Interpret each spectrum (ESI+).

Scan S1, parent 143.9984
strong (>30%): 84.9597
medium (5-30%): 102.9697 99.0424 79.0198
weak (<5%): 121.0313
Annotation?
Likely inorganic or metal-containing ion. Estimated probability 0.80. It comes off at 43 s.

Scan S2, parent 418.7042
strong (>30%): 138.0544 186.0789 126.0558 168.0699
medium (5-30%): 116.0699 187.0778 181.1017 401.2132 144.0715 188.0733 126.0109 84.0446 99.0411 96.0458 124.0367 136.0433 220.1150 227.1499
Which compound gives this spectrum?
Small ions: 96.0458 C5H6NO+, 84.0446 C4H6NO+. It comes off at 149 s.

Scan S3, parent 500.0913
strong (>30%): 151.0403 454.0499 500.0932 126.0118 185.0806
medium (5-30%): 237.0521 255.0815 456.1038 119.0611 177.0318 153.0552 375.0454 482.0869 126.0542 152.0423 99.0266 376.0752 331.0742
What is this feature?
Neutral losses: CO2 to 456.1038, C2H6O to 454.0499. Small ions: 119.0611 C7H7N2+. It comes off at 181 s.

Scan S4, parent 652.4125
strong (>30%): 337.1077 89.0606 [C4H9O2+] 133.0862 [C6H13O3+] 177.1134 [C8H17O4+] 635.3911 [C28H59O15+] 652.4098 [C28H62NO15+ (precursor)]
medium (5-30%): 636.3931 265.1641 [C12H25O6+] 338.1130 221.1387 [C10H21O5+] 87.0444 [C4H7O2+] 90.0630 353.2242 175.1005 397.2476 591.3522 503.3342 134.0921
Which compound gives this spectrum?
The ion is C28H62NO15+. Estimated probability 0.98. It comes off at 172 s.

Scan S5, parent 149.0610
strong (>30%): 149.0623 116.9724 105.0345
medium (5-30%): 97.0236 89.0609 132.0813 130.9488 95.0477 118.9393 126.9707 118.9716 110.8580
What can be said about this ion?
Unknown. It comes off at 426 s.

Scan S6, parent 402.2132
strong (>30%): 148.0763 [C9H10NO+] 222.1501 [C13H20NO2+] 166.0883
medium (5-30%): 402.2158 [C19H32NO8+ (precursor)] 130.0647 [C9H8N+] 384.2046 [C19H30NO7+] 133.0551 223.1574 120.0810 [C8H10N+] 198.0927 [C13H12NO+] 126.0122 91.0569 208.1191 [C8H18NO5+] 85.0251 319.0116 211.0306 204.1435 149.0802
Best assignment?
Likely formula C19H31NO8 ([M+H]+, ion C19H32NO8+). Estimated probability 0.82. It comes off at 150 s.
Possible structures for C19H31NO8 [M+H]+ (probability): CC(C)(C)NCC(O)c1ccc(O)c(COC2OC(CO)C(O)C(O)C2O)c1 (in silico): 11% | CC(C)(C)NCC(O)c1ccc(OC2OC(CO)C(O)C(O)C2O)c(CO)c1 (in silico): 6% | CC(C)(C)NCC(OC1OC(CO)C(O)C(O)C1O)c1ccc(O)c(CO)c1 (in silico): 4% | not listed: 79%

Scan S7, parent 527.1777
strong (>30%): 181.0505 [C9H9O4+]
medium (5-30%): 185.0806 [C9H13O4+] 325.0935 [C15H17O8+] 182.0546 199.0616 [C9H11O5+] 153.0554 [C8H9O3+] 343.1052 [C15H19O9+]
weak (<5%): 186.0884 155.0702 140.0479 154.0633
What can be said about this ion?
Tentatively COc1cc(C(=O)OCC2OC(Oc3cc(OC)c(OC)c(OC)c3)C(O)C(O)C2O)cc(OC)c1O or a related isomer (C24H30O13, [M+H]+). Likely class: Tannins. Estimated probability 0.53. It comes off at 180 s.
Possible structures for C24H30O13 [M+H]+ (probability): COc1cc(C(=O)OCC2OC(Oc3cc(OC)c(OC)c(OC)c3)C(O)C(O)C2O)cc(OC)c1O: 12% | COc1cc(OC)c(OC2OC(COC(=O)c3cc(OC)c(O)c(OC)c3)C(O)C(O)C2O)c(OC)c1 (in silico): 4% | not listed: 84%

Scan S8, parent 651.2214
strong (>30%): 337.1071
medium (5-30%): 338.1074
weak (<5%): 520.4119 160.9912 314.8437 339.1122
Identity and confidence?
Ion formula probably C36H36NaO10+. A better scan would help confirm this. Estimated probability 0.81. It comes off at 44 s.

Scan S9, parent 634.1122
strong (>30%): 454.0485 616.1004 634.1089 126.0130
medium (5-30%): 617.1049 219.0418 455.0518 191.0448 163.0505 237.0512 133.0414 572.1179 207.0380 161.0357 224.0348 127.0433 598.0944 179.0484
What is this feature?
Neutral losses: H2O to 616.1004, C6H12O6 to 454.0485. It comes off at 161 s.

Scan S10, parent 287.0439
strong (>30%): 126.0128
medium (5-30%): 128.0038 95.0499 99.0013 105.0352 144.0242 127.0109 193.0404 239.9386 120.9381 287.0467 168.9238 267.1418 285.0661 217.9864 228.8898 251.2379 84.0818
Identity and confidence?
Small ions: 95.0499 C6H7O+, 84.0818 C5H10N+. It comes off at 85 s.

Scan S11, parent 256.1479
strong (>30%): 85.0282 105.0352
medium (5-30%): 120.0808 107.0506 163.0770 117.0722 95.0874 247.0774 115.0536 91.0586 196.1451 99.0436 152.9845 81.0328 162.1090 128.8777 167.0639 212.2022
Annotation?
Small ions: 120.0808 C8H10N+, 107.0506 C7H7O+. Possible markers: 120.0808 (phenylalanine immonium). Tentative formulas, best first: C12H22N3OS+, score 0.14. It comes off at 192 s.

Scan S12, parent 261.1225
strong (>30%): 188.0715 [C11H10NO2+] 146.0620
medium (5-30%): 118.0658 [C8H8N+] 215.1206 132.0806 [C9H10N+] 117.0560 [C5H9O3+] 189.0733 130.0648 [C9H8N+] 144.0795 145.0814
weak (<5%): 87.0450 [C4H7O2+] 244.1148 84.0816 [C5H10N+] 143.0722 100.0740 248.0510 91.0584 122.0249
Annotation?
Likely formula C14H16N2O3 ([M+H]+, ion C14H17N2O3+). Estimated probability 0.82. It comes off at 158 s.
Possible structures for C14H16N2O3 [M+H]+ (probability): 3-(1H-indol-3-yl)-2-(2-oxopropylamino)propanoic acid, CC(=O)CNC(Cc1c[nH]c2ccccc12)C(=O)O: 19% | not listed: 81%

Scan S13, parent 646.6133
strong (>30%): 264.2696 [C18H34N+] 262.2538 [C18H32N+]
medium (5-30%): 628.6044 [C42H78NO2+] 282.2776 265.2796 629.6094 [C42H79NO2+•] 263.2568 337.1061 252.2674 95.0856 [C7H11+] 82.0663 [C5H8N+] 610.5982 [C42H76NO+] 121.1016 [C9H13+] 149.1334 [C11H17+] 327.1794 123.0425
weak (<5%): 96.0786 591.0881
Which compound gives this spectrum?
A weak lead: Cer 42:3;O2, C42H79NO3, [M+H]+. Estimated probability 0.51. It comes off at 547 s.

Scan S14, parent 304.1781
strong (>30%): 113.0603 [C6H9O2+]
medium (5-30%): 114.0668 224.1717 91.0535 96.9931 [C4HO3+] 96.0804 [C6H10N+] 194.9816 265.0776 160.9919 174.0945 148.9928 245.0653 105.0295 106.0317 267.0624 198.2236
weak (<5%): 251.2032 203.0251
Annotation?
Ion formula probably C14H26NO6+. A better scan would help confirm this. Estimated probability 0.79. It comes off at 239 s.

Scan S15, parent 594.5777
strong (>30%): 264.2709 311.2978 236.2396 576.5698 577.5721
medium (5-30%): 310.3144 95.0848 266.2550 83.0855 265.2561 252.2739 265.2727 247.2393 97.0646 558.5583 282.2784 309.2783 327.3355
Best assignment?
Neutral losses: H2O to 576.5698, 2 H2O to 558.5583. Small ions: 83.0855 C6H11+. It comes off at 527 s.

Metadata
Sample origin: Homo sapiens
Instrument: maXis
Preparation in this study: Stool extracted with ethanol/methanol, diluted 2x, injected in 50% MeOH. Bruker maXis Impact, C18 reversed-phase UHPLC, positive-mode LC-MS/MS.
Study design: Longitudinal fecal metabolomics of human infant stool samples collected at about months of age. The design is observational, with sample groups such as delivery mode (C-section or vaginal) and recent antibiotic use.
Run details: extract: 90% EtOH; treatment: antibiotic use within <1 week; material: stool; clinical group: vaginal birth
Study: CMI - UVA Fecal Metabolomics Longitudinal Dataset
